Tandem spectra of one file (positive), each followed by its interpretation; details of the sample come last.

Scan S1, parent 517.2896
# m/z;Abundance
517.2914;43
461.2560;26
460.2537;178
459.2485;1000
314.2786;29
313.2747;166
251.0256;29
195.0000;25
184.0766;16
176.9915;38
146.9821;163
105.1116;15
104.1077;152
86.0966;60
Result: A weak lead: LPG O-18:2, C24H47O8P, [M+Na]+. This ion alone may not settle the call. (p = 0.52). It comes off at 4.8 min.

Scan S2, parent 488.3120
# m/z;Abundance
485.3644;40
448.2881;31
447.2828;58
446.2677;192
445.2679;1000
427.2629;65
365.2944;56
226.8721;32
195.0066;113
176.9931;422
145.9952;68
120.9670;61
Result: Composition C23H48NNaO6P+; not identified further. It comes off at 5.7 min.

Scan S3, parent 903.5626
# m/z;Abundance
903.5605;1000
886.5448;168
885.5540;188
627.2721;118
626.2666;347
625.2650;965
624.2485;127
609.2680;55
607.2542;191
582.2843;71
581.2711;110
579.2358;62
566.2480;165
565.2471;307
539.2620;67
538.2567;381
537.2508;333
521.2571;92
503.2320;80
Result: Precursor loses H2O to 885.5540. Ion formula probably C55H75N4O7+. This spectrum alone may not be enough to confirm it. (p = 0.65). It comes off at 8.2 min.
Structure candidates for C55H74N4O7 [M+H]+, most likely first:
  C=Cc1c(C)c2cc3nc(c4c5nc(cc6[nH]c(cc1[nH]2)c(C)c6CC)C(C)=C5C(=O)OC4(O)C(=O)OC)C(CCC(=O)OCC=C(C)CCCC(C)CCCC(C)CCCC(C)C)C3C, p=0.10
  other, p=0.90

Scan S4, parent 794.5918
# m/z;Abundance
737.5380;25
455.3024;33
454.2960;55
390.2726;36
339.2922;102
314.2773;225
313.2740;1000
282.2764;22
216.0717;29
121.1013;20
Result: Ion formula probably C42H85NO10P+. It comes off at 8.5 min.

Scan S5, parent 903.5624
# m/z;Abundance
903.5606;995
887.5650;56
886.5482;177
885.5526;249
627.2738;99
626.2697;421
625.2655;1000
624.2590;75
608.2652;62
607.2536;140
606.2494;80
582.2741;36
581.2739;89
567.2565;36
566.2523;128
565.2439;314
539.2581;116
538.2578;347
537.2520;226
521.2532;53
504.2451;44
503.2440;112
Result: Precursor loses H2O to 885.5526. Ion formula probably C55H75N4O7+. This spectrum alone may not be enough to confirm it. (p = 0.62). It comes off at 8.9 min.
Structure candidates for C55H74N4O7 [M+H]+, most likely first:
  C=Cc1c(C)c2cc3nc(c4c5nc(cc6[nH]c(cc1[nH]2)c(C)c6CC)C(C)=C5C(=O)OC4(O)C(=O)OC)C(CCC(=O)OCC=C(C)CCCC(C)CCCC(C)CCCC(C)C)C3C, p=0.10
  other, p=0.90
